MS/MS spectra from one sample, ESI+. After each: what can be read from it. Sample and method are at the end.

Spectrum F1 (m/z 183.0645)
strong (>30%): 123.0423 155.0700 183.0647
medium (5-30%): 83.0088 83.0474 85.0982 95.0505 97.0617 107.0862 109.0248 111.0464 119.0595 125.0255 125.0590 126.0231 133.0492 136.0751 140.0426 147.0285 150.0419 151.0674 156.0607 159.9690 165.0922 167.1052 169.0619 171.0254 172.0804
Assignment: Ion formula C9H11O4+; adduct and structure open. A better scan would help confirm this. Retention time: 145 s.

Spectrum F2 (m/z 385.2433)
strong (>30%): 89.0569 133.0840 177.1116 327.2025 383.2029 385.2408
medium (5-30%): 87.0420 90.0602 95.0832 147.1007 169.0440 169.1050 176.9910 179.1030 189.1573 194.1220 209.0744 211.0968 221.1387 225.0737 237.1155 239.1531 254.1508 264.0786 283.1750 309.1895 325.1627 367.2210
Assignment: Likely formula C17H36O9 ([M+H]+, ion C17H37O9+). Much of the strong signal is not assigned to this ion. Retention time: 147 s.

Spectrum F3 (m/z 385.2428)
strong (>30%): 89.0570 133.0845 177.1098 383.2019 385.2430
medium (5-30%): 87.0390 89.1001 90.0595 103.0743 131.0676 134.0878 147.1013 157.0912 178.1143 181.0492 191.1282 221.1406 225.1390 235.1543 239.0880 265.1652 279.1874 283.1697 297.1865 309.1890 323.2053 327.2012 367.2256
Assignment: Likely formula C17H36O9 ([M+H]+, ion C17H37O9+). Much of the strong signal is not assigned to this ion. Retention time: 148 s.

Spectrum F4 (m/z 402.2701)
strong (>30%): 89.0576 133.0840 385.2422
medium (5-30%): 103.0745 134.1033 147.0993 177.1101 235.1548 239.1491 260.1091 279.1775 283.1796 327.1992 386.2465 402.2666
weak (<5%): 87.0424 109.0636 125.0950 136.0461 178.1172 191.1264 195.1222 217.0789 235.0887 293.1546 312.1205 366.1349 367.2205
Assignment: Ion formula C17H40NO9+; adduct and structure open. This ion alone may not settle the call. Much of the strong signal is not assigned to this ion. Retention time: 148 s.

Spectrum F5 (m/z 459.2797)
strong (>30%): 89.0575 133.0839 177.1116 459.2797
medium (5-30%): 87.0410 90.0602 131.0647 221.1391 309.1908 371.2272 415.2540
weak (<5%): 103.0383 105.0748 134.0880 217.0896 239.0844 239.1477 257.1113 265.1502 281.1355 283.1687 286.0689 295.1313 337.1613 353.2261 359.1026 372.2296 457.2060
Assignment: Ion formula C20H43O11+; adduct and structure open. A better scan would help confirm this. Much of the strong signal is not assigned to this ion. Retention time: 149 s.

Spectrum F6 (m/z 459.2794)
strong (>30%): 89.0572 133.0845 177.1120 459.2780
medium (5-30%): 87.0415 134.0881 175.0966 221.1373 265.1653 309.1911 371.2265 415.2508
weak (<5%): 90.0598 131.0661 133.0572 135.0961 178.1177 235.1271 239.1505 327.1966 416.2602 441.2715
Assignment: Ion formula C20H43O11+; adduct and structure open. A better scan would help confirm this. Retention time: 150 s.
Peaks: m/z 133.0845 C6H13O3+; m/z 221.1373 C10H21O5+; m/z 371.2265 C16H35O9+ loss of C4H8O2; m/z 415.2508 C18H39O10+ loss of C2H4O; m/z 459.2780 precursor

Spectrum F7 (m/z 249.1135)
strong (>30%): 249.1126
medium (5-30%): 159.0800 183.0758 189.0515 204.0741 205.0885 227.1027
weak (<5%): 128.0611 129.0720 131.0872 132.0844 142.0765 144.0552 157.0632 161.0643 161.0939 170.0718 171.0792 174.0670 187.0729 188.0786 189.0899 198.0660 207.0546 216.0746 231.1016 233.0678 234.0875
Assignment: Precursor loses H2O to 231.1016. Retention time: 150 s.

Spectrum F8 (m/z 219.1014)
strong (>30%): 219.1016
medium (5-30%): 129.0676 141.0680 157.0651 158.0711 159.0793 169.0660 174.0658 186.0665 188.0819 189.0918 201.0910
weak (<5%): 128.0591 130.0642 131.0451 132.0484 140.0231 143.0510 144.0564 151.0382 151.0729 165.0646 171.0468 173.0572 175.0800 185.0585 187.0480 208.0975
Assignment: Ion formula C13H15O3+; adduct and structure open. Retention time: 153 s.

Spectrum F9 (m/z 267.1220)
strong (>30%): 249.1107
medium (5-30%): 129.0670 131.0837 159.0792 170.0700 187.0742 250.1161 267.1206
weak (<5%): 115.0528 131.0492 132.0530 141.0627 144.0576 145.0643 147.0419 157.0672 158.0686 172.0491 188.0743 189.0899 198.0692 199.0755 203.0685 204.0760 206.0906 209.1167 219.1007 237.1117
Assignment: Likely formula C14H18O5 ([M+H]+, ion C14H19O5+). A better scan would help confirm this. Retention time: 154 s.
Peaks: m/z 115.0528 C9H7+ loss of C5H12O5; m/z 159.0792 C11H11O+ loss of C3H8O4; m/z 187.0742 C12H11O2+ loss of C2H8O3; m/z 189.0899 C12H13O2+ loss of C2H6O3; m/z 249.1107 C14H17O4+ loss of H2O; m/z 267.1206 precursor

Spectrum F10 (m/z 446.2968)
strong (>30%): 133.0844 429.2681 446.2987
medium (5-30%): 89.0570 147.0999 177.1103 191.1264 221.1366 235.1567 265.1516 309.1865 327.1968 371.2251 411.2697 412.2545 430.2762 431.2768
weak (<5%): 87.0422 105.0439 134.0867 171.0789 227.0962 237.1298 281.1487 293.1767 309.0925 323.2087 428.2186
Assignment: Precursor loses NH3 to 429.2681. Retention time: 154 s.

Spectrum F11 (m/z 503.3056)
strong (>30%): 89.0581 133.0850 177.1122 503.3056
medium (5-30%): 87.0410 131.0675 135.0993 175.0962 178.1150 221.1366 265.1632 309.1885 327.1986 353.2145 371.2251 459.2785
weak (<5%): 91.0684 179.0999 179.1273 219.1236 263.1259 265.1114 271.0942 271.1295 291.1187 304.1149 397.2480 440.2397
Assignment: Likely undecaethylene glycol, OCCOCCOCCOCCOCCOCCOCCOCCOCCOCCOCCO (C22H46O12, [M+H]+). Likely class: Organooxygen compounds. A better scan would help confirm this. Retention time: 155 s.
Structure candidates for C22H46O12 [M+H]+, most likely first: undecaethylene glycol, OCCOCCOCCOCCOCCOCCOCCOCCOCCOCCOCCO 0.78; something else 0.22
Peaks: m/z 133.0850 C6H13O3+ (piece *CCOCCOCCO); m/z 175.0962 C8H15O4+; m/z 221.1366 C10H21O5+ (piece *CCOCCOCCOCCOCCO); m/z 263.1259 C15H19O4+; m/z 265.1632 C12H25O6+ (piece *CCOCCOCCOCCOCCOCCO); m/z 309.1885 C14H29O7+ (piece *CCOCCOCCOCCOCCOCCOCCO); m/z 327.1986 C14H31O8+ (piece *OCCOCCOCCOCCOCCOCCOCCO); m/z 353.2145 C16H33O8+ (piece *CCOCCOCCOCCOCCOCCOCCOCCO); m/z 371.2251 C16H35O9+ (piece *OCCOCCOCCOCCOCCOCCOCCOCCO); m/z 459.2785 C20H43O11+ loss of C2H4O; m/z 503.3056 precursor

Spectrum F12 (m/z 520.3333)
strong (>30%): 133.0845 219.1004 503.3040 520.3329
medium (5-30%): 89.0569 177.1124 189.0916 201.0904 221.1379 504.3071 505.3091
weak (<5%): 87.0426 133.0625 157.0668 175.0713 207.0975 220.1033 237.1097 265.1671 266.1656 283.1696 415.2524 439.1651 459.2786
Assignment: Likely undecaethylene glycol, OCCOCCOCCOCCOCCOCCOCCOCCOCCOCCOCCO (C22H46O12, [M+NH4]+). Retention time: 155 s.
Structure candidates for C22H46O12 [M+NH4]+, most likely first: undecaethylene glycol, OCCOCCOCCOCCOCCOCCOCCOCCOCCOCCOCCO 0.83; something else 0.17
Peaks: m/z 87.0426 C4H7O2+; m/z 133.0845 C6H13O3+ (piece *CCOCCOCCO); m/z 201.0904 C13H13O2+; m/z 219.1004 C13H15O3+; m/z 221.1379 C10H21O5+ (piece *CCOCCOCCOCCOCCO); m/z 503.3040 C22H47O12+ loss of NH3; m/z 520.3329 precursor

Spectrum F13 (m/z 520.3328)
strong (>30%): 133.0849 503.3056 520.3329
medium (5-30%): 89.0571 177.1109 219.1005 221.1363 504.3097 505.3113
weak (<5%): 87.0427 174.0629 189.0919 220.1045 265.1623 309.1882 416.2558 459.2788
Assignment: Likely undecaethylene glycol, OCCOCCOCCOCCOCCOCCOCCOCCOCCOCCOCCO (C22H46O12, [M+NH4]+). Retention time: 156 s.
Structure candidates for C22H46O12 [M+NH4]+, most likely first: undecaethylene glycol, OCCOCCOCCOCCOCCOCCOCCOCCOCCOCCOCCO 0.85; something else 0.15
Peaks: m/z 133.0849 C6H13O3+ (piece *CCOCCOCCO); m/z 219.1005 C13H15O3+; m/z 221.1363 C10H21O5+ (piece *CCOCCOCCOCCOCCO); m/z 503.3056 C22H47O12+ loss of NH3; m/z 520.3329 precursor

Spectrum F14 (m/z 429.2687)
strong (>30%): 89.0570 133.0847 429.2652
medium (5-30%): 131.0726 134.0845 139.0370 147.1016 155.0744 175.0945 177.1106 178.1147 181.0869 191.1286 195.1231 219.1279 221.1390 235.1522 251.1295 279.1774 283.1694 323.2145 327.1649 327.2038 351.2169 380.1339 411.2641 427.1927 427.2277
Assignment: Ion formula C19H41O10+; adduct and structure open. Retention time: 156 s.

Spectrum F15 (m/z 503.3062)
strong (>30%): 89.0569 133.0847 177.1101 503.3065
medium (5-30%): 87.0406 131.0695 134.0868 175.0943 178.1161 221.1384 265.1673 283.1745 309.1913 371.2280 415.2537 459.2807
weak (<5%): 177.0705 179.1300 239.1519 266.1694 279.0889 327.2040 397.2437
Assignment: Ion formula C22H47O12+; adduct and structure open. A better scan would help confirm this. Retention time: 157 s.

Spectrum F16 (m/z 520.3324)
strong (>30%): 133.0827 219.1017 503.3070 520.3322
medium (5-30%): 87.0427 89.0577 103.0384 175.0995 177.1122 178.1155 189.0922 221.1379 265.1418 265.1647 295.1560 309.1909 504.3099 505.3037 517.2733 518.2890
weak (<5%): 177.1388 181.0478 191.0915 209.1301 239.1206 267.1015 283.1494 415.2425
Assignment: Ion formula C22H50NO12+; adduct and structure open. A better scan would help confirm this. Retention time: 158 s.

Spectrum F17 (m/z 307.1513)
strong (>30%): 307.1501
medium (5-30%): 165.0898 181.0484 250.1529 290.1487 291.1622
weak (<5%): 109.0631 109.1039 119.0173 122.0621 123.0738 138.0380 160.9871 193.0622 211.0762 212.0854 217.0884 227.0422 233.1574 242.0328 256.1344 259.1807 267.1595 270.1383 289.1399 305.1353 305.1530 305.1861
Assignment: Best ion formula, uncertain: C15H24NaO5+. Retention time: 158 s.

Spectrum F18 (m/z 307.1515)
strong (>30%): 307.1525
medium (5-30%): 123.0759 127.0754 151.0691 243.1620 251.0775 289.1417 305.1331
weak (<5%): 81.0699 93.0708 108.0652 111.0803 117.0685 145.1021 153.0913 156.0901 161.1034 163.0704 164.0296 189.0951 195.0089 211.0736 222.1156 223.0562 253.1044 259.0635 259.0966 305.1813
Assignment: By mass alone: 127.0754 C7H11O2+, 111.0803 C7H11O+, 108.0652 C3H10NO3+, 81.0699 C6H9+. Retention time: 158 s.

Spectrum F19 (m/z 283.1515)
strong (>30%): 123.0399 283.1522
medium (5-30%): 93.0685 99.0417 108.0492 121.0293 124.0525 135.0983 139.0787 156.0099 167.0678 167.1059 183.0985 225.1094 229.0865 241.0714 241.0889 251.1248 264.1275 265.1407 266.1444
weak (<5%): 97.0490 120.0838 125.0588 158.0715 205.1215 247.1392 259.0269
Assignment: Precursor loses H2O to 265.1407, CH4O to 251.1248. Retention time: 159 s.
